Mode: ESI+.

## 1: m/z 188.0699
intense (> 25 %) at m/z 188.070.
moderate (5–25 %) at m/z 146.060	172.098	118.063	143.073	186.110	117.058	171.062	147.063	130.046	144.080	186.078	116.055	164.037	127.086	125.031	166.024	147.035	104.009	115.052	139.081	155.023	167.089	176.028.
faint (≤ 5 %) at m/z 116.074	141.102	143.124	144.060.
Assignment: Tentative composition C11H10NO2+. Observed at 19 s.

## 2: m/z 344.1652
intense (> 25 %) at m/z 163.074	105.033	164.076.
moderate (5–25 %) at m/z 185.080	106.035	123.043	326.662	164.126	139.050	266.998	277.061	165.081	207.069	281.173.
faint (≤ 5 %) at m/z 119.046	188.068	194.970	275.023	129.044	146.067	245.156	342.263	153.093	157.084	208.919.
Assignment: Tentative composition C16H26NO7+. Estimated probability 0.81. Observed at 101 s.
Peak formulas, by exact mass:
m/z 105.033 C7H5O+
m/z 123.043 C7H7O2+
m/z 157.084 C8H13O3+
m/z 163.074 C10H11O2+
m/z 164.126 C7H18NO3+
m/z 185.080 C9H13O4+

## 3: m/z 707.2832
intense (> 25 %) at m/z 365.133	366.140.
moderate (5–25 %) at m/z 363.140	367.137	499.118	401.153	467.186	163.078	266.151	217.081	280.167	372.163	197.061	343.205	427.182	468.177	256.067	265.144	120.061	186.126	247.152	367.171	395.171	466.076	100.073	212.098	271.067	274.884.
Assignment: Tentatively Di(propylene glycol) dibenzoate, CC(COCC(C)OC(=O)c1ccccc1)OC(=O)c1ccccc1 or a related isomer (C20H22O5, [2M+Na]+). Another ion of the same compound would help confirm this. Estimated probability 0.60. Observed at 147 s.
Peak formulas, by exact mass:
m/z 197.061 C13H9O2+
m/z 217.081 C11H14NaO3+
m/z 247.152 C12H23O5+
m/z 265.144 C15H21O4+
m/z 271.067 C8H15O10+
m/z 427.182 C26H28NaO4+

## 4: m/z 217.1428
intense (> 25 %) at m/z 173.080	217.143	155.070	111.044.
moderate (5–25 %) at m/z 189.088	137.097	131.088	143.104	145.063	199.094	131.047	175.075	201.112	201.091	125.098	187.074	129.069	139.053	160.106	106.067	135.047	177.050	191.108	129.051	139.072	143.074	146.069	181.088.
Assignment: Tentative composition C11H21O4+. This spectrum alone may not be enough to confirm it. Estimated probability 0.61. Observed at 157 s.
Peak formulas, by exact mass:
m/z 111.044 C6H7O2+
m/z 129.069 C10H9+
m/z 137.097 C9H13O+
m/z 143.104 C8H15O2+
m/z 155.070 C8H11O3+
m/z 173.080 C8H13O4+
m/z 201.112 C10H17O4+
m/z 217.143 precursor

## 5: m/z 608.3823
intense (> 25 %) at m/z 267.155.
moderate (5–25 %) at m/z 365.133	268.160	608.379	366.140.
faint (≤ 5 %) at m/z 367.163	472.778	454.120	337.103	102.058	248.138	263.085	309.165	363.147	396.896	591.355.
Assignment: Best structure, with high confidence: HO-PEG13-OH, OCCOCCOCCOCCOCCOCCOCCOCCOCCOCCOCCOCCOCCO (C26H54O14, [M+NH4]+). This scan alone may not settle the call. Estimated probability 0.92. Observed at 175 s.
Peak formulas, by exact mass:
m/z 267.155 C15H23O4+
m/z 363.147 C12H27O12+
m/z 591.355 C26H55O14+
m/z 608.379 precursor
Chance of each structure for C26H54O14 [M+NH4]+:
0.92 HO-PEG13-OH, OCCOCCOCCOCCOCCOCCOCCOCCOCCOCCOCCOCCOCCO
0.08 none of these

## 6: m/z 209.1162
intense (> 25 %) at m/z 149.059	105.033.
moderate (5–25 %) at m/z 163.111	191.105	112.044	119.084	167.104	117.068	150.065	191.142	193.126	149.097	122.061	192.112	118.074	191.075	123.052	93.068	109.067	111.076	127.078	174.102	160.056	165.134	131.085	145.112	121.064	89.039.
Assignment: Tentative composition C12H17O3+. Estimated probability 0.84. Observed at 196 s.
Peak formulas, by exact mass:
m/z 89.039 C7H5+
m/z 93.068 C7H9+
m/z 105.033 C7H5O+
m/z 117.068 C9H9+
m/z 119.084 C9H11+
m/z 121.064 C8H9O+
m/z 131.085 C10H11+
m/z 149.059 C9H9O2+
m/z 163.111 C11H15O+
m/z 167.104 C10H15O2+
m/z 191.105 C12H15O2+

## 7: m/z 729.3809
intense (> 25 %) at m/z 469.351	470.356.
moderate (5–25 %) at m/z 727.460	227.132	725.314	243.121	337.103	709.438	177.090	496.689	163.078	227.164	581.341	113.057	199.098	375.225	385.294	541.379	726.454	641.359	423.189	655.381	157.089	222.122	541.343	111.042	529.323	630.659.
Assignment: Tentative composition C40H57O12+. Another ion of the same compound would help confirm this. Observed at 381 s.

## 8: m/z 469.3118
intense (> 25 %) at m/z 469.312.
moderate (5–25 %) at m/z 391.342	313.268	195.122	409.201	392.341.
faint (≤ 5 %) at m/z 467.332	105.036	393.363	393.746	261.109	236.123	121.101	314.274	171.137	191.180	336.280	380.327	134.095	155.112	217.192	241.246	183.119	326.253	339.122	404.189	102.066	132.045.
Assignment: Tentative composition C24H46NaO7+. Another ion of the same compound would help confirm this. Observed at 442 s.

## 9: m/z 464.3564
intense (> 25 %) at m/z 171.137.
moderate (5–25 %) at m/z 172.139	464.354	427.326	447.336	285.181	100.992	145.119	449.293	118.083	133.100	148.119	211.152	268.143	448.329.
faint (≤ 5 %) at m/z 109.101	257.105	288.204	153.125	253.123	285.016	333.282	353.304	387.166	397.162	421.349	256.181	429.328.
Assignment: [M+NH4]+ of C24H46O7; probably Tetraethylene glycol di(2-ethylhexanoate), CCCCC(CC)C(=O)OCCOCCOCCOCCOC(=O)C(CC)CCCC or a near isomer. Estimated probability 0.75. Observed at 442 s.
Peak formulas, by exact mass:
m/z 109.101 C8H13+
m/z 133.100 C10H13+
m/z 153.125 C10H17O+
m/z 171.137 C10H19O2+
m/z 353.304 C22H41O3+
m/z 421.349 C23H49O6+
m/z 448.329 C23H46NO7+
m/z 464.354 precursor
Chance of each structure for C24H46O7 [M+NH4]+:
0.43 Tetraethylene glycol di(2-ethylhexanoate), CCCCC(CC)C(=O)OCCOCCOCCOCCOC(=O)C(CC)CCCC
0.09 2-[2-[2-(2-octanoyloxyethoxy)ethoxy]ethoxy]ethyl octanoate, CCCCCCCC(=O)OCCOCCOCCOCCOC(=O)CCCCCCC
0.05 CC(C)CCCCC(=O)OCCOCCOCCOCCOC(=O)CCCCC(C)C
0.04 CCCCCCCC(=O)OCCOCCOCCOCCOC(=O)C(CC)CCCC
0.39 none of these

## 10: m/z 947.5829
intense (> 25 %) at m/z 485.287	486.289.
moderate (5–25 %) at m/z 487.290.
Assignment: Tentative composition C54H84NaO12+. Estimated probability 0.86. Observed at 482 s.

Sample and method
Organism or sample type: Homo sapiens
MS platform: maXis
Material: skin swab
Dataset: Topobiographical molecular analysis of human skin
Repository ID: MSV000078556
